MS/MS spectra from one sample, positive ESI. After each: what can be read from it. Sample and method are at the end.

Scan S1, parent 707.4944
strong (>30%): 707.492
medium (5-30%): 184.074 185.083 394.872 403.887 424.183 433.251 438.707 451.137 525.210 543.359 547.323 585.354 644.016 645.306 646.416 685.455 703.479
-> Tentative composition C36H72N2O9P+. This ion alone may not settle the call. It comes off at 301 s.

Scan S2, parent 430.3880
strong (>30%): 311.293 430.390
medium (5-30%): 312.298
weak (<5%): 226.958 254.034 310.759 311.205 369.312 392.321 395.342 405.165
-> Tentative composition C25H52NO4+. A better scan would help confirm this. It comes off at 296 s.
Annotated peaks: 430.390: C25H52NO4+ precursor | 311.293: C20H39O2+

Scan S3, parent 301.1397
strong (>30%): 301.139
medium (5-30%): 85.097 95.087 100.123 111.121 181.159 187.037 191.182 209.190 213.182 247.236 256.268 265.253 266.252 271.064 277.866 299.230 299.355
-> Tentative composition C16H22NaO4+. A better scan would help confirm this. It comes off at 281 s.

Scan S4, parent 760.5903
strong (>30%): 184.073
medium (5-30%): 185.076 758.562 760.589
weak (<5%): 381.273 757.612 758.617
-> Likely formula C42H82NO8P ([M+H]+, ion C42H83NO8P+). It comes off at 303 s.
Annotated peaks: 760.589: C42H83NO8P+ precursor | 184.073: C5H15NO4P+

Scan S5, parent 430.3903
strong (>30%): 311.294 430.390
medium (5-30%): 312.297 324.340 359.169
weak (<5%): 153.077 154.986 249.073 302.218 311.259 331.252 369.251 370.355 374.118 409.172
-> Tentative composition C25H52NO4+. It comes off at 295 s.
Annotated peaks: 430.390: C25H52NO4+ precursor | 311.294: C20H39O2+

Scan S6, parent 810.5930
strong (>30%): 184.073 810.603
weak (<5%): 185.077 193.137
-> Tentative composition C46H85NO8P+. It comes off at 293 s.
Annotated peaks: 810.603: C46H85NO8P+ precursor | 184.073: C5H15NO4P+

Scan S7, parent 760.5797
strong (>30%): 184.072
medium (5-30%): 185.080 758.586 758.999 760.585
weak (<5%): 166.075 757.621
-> Tentative composition C42H83NO8P+. It comes off at 299 s.
Annotated peaks: 760.585: C42H83NO8P+ precursor | 185.080: C9H13O4+ | 184.072: C5H15NO4P+

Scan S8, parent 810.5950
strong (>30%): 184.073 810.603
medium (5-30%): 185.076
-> Probably PC 38:4, C46H84NO8P, as [M+H]+. A better scan would help confirm this. It comes off at 318 s.
Annotated peaks: 810.603: C46H85NO8P+ precursor | 184.073: C5H15NO4P+

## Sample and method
Sample origin: Homo sapiens
Acquired on: maXis
Study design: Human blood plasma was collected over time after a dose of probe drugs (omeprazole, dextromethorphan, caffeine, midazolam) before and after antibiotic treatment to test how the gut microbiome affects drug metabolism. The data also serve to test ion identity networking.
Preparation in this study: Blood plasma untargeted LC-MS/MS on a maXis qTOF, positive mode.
Material: blood plasma
Treatment: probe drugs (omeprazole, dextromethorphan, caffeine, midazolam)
Time: 000 min after dosing
Clinical group: after antibiotics
Method: LC-MS/MS positive mode maXis
Dataset: INN - Drug Metabolism Blood
Keywords: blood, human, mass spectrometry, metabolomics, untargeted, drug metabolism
